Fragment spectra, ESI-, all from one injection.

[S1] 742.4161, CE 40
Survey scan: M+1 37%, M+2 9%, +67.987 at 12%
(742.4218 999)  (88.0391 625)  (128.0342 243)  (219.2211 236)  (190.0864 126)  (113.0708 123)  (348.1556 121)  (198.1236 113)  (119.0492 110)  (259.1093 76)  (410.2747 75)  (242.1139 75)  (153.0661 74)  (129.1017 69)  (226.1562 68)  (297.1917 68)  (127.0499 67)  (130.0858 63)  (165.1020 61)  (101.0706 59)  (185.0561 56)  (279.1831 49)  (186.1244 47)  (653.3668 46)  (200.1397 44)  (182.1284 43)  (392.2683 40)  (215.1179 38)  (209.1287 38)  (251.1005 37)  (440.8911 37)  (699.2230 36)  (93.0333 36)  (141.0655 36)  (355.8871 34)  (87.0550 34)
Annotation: No annotation. It comes off at 339 s.

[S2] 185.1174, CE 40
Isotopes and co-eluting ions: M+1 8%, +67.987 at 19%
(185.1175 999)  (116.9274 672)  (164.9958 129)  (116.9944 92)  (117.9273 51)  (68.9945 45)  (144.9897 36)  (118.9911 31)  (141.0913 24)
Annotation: The ion is C10H17O3-. It comes off at 368 s.

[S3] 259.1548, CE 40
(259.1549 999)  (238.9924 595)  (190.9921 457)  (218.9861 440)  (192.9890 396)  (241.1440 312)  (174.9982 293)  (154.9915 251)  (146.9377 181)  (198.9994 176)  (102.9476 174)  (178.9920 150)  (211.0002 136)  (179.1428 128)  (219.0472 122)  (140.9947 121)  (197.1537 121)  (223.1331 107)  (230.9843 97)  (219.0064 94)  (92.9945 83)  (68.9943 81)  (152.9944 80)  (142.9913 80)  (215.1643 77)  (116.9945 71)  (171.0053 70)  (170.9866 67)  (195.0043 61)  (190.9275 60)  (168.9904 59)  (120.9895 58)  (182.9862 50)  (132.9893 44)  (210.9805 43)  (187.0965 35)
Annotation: Precursor loses H2O to 241.1440. The spectrum may be mixed. It comes off at 363 s.

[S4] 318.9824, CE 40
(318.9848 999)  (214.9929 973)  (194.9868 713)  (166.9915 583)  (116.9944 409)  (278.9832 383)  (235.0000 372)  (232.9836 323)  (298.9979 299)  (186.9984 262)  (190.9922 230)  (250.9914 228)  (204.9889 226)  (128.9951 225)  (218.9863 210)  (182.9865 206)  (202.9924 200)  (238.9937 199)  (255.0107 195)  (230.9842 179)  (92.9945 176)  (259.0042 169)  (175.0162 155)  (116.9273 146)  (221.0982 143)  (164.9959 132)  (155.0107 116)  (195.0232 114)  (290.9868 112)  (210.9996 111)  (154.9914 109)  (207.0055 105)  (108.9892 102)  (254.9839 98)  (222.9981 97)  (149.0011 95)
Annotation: Precursor loses C3H2O3 to 232.9836. The spectrum may be mixed. It comes off at 360 s.

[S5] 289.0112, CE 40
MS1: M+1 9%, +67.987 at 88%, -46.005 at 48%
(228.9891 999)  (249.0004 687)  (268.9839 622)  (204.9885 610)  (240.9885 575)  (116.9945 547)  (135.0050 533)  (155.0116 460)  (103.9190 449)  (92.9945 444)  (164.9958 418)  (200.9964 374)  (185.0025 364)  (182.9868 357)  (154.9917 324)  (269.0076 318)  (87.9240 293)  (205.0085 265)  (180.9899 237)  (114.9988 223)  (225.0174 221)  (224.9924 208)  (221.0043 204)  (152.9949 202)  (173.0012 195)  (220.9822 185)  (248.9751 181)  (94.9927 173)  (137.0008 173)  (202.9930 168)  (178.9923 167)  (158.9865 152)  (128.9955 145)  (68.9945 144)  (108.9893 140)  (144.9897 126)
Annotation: Precursor loses C2H4O2 to 228.9891, CH2O2 + H2O to 224.9924. It comes off at 356 s.

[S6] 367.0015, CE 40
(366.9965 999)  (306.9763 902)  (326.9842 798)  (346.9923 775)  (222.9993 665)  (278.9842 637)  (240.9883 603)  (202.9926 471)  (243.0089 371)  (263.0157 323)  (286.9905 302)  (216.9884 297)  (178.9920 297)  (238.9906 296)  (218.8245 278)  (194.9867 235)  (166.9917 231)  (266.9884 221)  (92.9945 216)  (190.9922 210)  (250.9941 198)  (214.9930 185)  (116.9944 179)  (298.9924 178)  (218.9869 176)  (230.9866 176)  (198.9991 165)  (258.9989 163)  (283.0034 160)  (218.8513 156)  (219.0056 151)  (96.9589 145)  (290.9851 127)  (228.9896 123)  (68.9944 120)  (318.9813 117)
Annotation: Precursor loses HF to 346.9923, C2H4O2 to 306.9763. The spectrum may be mixed. It comes off at 373 s.

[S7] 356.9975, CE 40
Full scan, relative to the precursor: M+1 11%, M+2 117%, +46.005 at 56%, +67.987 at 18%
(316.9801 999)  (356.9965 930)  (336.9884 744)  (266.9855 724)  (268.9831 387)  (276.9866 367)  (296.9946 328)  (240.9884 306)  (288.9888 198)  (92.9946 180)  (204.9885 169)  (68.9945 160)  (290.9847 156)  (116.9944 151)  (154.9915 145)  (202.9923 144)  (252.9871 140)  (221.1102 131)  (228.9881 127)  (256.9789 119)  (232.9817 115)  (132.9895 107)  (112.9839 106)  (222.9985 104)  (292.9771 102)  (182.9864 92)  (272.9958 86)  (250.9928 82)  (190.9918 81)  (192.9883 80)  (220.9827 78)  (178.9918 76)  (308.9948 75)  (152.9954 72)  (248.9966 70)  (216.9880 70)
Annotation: Precursor loses HF to 336.9884, CH2O2 + H2O to 292.9771. It comes off at 381 s.

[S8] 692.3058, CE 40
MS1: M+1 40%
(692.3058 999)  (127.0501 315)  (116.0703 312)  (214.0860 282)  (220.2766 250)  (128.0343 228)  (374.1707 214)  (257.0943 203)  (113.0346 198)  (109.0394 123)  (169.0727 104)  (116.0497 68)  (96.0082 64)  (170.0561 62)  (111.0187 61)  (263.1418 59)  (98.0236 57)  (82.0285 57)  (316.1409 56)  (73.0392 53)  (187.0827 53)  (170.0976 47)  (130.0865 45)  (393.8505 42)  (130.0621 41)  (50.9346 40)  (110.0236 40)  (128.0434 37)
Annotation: Unassigned. It comes off at 342 s.

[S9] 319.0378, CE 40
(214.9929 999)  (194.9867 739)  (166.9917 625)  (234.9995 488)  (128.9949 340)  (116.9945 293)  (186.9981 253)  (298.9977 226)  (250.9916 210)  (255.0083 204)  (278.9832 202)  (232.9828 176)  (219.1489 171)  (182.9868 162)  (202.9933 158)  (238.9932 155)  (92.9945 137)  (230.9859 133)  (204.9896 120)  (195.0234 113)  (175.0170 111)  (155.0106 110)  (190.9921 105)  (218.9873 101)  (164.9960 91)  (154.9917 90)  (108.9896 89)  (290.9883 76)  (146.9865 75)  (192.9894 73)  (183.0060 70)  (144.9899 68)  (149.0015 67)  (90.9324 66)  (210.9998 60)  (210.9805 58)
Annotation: Ranked ion formulas (unconfirmed): C12H16O6PS- (score 0.09, explains 82%). The spectrum may be mixed. It comes off at 355 s.

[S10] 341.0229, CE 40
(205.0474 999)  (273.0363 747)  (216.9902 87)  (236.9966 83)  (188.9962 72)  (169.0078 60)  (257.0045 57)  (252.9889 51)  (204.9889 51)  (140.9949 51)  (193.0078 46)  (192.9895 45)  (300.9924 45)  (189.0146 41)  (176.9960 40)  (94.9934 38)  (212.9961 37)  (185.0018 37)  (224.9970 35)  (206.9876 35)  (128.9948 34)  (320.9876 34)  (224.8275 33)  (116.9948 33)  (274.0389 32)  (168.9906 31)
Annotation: Ranked ion formulas (unconfirmed): C15H14ClO5S- (score 0.20, explains 97%). The spectrum may be mixed. It comes off at 346 s.

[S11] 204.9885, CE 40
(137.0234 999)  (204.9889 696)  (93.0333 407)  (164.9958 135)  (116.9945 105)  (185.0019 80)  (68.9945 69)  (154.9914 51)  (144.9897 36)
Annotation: Ranked ion formulas (unconfirmed): C7H6ClO5- (score 0.29, explains 58%). The spectrum may be mixed. It comes off at 363 s.

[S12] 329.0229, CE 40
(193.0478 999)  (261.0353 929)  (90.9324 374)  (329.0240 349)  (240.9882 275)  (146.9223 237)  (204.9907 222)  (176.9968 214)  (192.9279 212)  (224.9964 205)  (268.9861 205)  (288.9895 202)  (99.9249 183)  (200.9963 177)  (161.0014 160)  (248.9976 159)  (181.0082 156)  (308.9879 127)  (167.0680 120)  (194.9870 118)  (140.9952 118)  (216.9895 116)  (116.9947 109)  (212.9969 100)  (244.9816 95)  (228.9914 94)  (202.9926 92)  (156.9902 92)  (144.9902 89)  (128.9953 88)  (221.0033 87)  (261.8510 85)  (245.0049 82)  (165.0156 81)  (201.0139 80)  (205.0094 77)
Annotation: Best ion formula, uncertain: C9H8F7O5-. This ion alone may not settle the call. The spectrum may be mixed. It comes off at 350 s.

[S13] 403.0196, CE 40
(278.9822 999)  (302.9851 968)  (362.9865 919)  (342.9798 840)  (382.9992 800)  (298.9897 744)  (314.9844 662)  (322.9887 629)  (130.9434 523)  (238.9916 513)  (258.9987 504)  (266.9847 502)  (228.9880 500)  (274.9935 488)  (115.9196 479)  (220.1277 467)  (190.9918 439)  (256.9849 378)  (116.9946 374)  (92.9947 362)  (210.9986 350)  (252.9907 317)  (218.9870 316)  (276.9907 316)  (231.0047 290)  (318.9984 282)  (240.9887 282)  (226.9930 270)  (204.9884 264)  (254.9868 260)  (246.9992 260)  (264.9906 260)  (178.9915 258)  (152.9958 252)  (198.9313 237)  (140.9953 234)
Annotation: Ranked ion formulas (unconfirmed): C14H12ClN2O10- (score 0.08, explains 77%). The spectrum may be mixed. It comes off at 378 s.

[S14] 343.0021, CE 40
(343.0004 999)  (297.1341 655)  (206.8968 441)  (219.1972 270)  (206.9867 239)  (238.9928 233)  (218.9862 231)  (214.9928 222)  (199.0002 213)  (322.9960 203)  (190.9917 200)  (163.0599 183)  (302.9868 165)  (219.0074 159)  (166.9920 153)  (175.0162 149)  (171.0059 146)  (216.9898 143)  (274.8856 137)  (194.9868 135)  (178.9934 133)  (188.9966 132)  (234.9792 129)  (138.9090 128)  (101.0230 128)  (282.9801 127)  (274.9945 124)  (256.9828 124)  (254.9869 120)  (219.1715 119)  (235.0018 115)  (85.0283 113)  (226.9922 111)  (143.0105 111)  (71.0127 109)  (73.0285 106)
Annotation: Precursor loses HF to 322.9960. The spectrum may be mixed. It comes off at 351 s.

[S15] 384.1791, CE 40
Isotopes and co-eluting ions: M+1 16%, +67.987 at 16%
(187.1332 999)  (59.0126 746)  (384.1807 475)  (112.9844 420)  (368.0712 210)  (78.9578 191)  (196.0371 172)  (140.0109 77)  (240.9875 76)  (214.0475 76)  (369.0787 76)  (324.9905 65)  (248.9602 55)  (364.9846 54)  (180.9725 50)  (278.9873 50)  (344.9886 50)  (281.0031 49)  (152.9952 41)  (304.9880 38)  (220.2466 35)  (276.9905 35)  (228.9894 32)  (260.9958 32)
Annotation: Tentatively the lipid LPE 10:0;O (C15H32NO8P, [M-H]-). Confidence 0.76. It comes off at 380 s.
Peak formulas, by exact mass: 384.1807 = precursor | 214.0475 = C5H13NO6P- | 187.1332 = C10H19O3- | 152.9952 = C3H6O5P- | 140.0109 = C2H7NO4P- | 78.9578 = O3P- | 59.0126 = C2H3O2-

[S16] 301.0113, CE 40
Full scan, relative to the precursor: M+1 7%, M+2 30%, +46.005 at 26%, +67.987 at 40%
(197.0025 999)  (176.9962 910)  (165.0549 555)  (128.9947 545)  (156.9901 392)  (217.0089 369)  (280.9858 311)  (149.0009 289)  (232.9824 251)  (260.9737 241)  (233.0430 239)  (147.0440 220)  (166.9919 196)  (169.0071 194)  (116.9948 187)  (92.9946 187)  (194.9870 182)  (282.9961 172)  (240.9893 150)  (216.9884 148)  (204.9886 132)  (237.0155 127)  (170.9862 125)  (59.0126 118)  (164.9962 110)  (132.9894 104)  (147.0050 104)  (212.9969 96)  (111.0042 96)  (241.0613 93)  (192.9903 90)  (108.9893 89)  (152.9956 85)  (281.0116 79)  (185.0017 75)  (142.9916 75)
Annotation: Precursor loses C2H4O2 to 240.9893. It comes off at 344 s.

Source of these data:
Organism: Edwardsiella tarda
Acquired on: Agilent 6470A
Run details: material: Bacterial cells; strain: ATCC 15947; treatment: exogenous L-arginine; time: 5 h; medium: M9 minimal medium; sample source: Wild-type
Data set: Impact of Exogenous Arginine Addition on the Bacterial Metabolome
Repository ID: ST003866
